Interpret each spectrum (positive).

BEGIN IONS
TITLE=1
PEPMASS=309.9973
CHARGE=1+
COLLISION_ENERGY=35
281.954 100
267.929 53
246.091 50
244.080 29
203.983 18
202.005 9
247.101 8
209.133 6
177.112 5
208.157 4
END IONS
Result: Reads as inorganic or metal-containing ion. A better scan would help confirm this. Retention 3.3 min.

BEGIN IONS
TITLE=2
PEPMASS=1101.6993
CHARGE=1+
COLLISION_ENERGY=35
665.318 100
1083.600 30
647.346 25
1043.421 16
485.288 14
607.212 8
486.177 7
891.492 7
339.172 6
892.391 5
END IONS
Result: [M+H]+ of C60H92N8O11; a weak lead is Aureobasidin A, CCC(C)C1NC(=O)C2CCCN2C(=O)C(Cc2ccccc2)N(C)C(=O)C(Cc2ccccc2)NC(=O)C(C(C)C)N(C)C(=O)C(C(C)CC)OC(=O)C(C(C)(C)O)N(C)C(=O)C(CC(C)C)NC(=O)C(C(C)C)N(C)C1=O or something close to it. A better scan would help confirm this. Retention 3.3 min.
Possible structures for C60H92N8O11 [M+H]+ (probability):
- Aureobasidin A, CCC(C)C1NC(=O)C2CCCN2C(=O)C(Cc2ccccc2)N(C)C(=O)C(Cc2ccccc2)NC(=O)C(C(C)C)N(C)C(=O)C(C(C)CC)OC(=O)C(C(C)(C)O)N(C)C(=O)C(CC(C)C)NC(=O)C(C(C)C)N(C)C1=O (52%)
- CCC(C)C1OC(=O)C(C(C)(C)O)N(C)C(=O)C(CC(C)C)NC(=O)C(C(C)C)N(C)C(=O)C(CC(C)C)NC(=O)C2CCCN2C(=O)C(Cc2ccccc2)N(C)C(=O)C(Cc2ccccc2)NC(=O)C(C(C)C)N(C)C1=O (9%)
- CCC(C)C1NC(=O)C2CCCN2C(=O)C(Cc2ccccc2)N(C)C(=O)C(Cc2ccccc2)NC(=O)C(C(C)C)N(C)C(=O)C(C(C)CC)OC(=O)C(C(O)CC)N(C)C(=O)C(CC(C)C)NC(=O)C(C(C)C)N(C)C1=O (5%)
- CCC(C)C1NC(=O)C2CCCN2C(=O)C(Cc2ccccc2)N(C)C(=O)C(Cc2ccccc2)NC(=O)C(C(C)C)N(C)C(=O)C(C(C)CC)OC(=O)C(C(C)CO)N(C)C(=O)C(CC(C)C)NC(=O)C(C(C)C)N(C)C1=O (3%)
- other (31%)

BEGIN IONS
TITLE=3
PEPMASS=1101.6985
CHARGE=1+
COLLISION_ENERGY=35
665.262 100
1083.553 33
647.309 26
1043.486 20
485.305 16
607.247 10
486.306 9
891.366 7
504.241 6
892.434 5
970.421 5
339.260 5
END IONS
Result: [M+H]+ of C60H92N8O11; a weak lead is Aureobasidin A, CCC(C)C1NC(=O)C2CCCN2C(=O)C(Cc2ccccc2)N(C)C(=O)C(Cc2ccccc2)NC(=O)C(C(C)C)N(C)C(=O)C(C(C)CC)OC(=O)C(C(C)(C)O)N(C)C(=O)C(CC(C)C)NC(=O)C(C(C)C)N(C)C1=O or something close to it. A better scan would help confirm this. Retention 3.8 min.
Possible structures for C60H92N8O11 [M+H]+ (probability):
- Aureobasidin A, CCC(C)C1NC(=O)C2CCCN2C(=O)C(Cc2ccccc2)N(C)C(=O)C(Cc2ccccc2)NC(=O)C(C(C)C)N(C)C(=O)C(C(C)CC)OC(=O)C(C(C)(C)O)N(C)C(=O)C(CC(C)C)NC(=O)C(C(C)C)N(C)C1=O (52%)
- CCC(C)C1OC(=O)C(C(C)(C)O)N(C)C(=O)C(CC(C)C)NC(=O)C(C(C)C)N(C)C(=O)C(CC(C)C)NC(=O)C2CCCN2C(=O)C(Cc2ccccc2)N(C)C(=O)C(Cc2ccccc2)NC(=O)C(C(C)C)N(C)C1=O (3%)
- other (45%)

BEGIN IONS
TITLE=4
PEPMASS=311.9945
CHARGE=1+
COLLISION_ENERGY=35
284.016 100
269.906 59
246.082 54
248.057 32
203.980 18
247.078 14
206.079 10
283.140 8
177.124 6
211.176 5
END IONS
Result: Reads as inorganic or metal-containing ion. A better scan would help confirm this. Retention 3.8 min.

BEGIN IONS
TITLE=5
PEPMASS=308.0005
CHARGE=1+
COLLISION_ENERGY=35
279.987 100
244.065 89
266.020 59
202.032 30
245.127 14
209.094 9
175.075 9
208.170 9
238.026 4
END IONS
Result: Reads as inorganic or metal-containing ion. A better scan would help confirm this. Retention 3.9 min.

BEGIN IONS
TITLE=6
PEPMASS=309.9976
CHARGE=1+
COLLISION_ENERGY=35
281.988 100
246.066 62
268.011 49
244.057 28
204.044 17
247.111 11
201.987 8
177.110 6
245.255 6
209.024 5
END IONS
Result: Reads as inorganic or metal-containing ion. A better scan would help confirm this. Retention 4.0 min.

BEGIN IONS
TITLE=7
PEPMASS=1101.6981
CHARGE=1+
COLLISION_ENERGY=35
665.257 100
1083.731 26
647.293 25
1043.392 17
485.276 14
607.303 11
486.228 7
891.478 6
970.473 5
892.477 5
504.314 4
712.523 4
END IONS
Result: [M+H]+ of C60H92N8O11; a weak lead is Aureobasidin A, CCC(C)C1NC(=O)C2CCCN2C(=O)C(Cc2ccccc2)N(C)C(=O)C(Cc2ccccc2)NC(=O)C(C(C)C)N(C)C(=O)C(C(C)CC)OC(=O)C(C(C)(C)O)N(C)C(=O)C(CC(C)C)NC(=O)C(C(C)C)N(C)C1=O or something close to it. Retention 4.5 min.
Annotated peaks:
- m/z 665.257 C32H37N6O10+
- m/z 892.477 C46H66N7O11+
Possible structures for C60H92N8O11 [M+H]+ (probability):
- Aureobasidin A, CCC(C)C1NC(=O)C2CCCN2C(=O)C(Cc2ccccc2)N(C)C(=O)C(Cc2ccccc2)NC(=O)C(C(C)C)N(C)C(=O)C(C(C)CC)OC(=O)C(C(C)(C)O)N(C)C(=O)C(CC(C)C)NC(=O)C(C(C)C)N(C)C1=O (56%)
- other (44%)

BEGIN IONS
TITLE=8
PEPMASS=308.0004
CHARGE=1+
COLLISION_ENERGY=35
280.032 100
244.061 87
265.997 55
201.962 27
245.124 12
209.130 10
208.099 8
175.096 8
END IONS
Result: Reads as inorganic or metal-containing ion. A better scan would help confirm this. Retention 4.7 min.

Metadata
Organism listed for the study: Brassica oleracea var. capitata
Mass spectrometer: LTQ-FT (Thermo Fisher Scientific)
Sample metadata: tissue: leaf; cultivar: YR Tenkuu; organism: Brassica oleracea var. capitata
Title: Comparison of leaf metabolites among cabbage varieties
Accession: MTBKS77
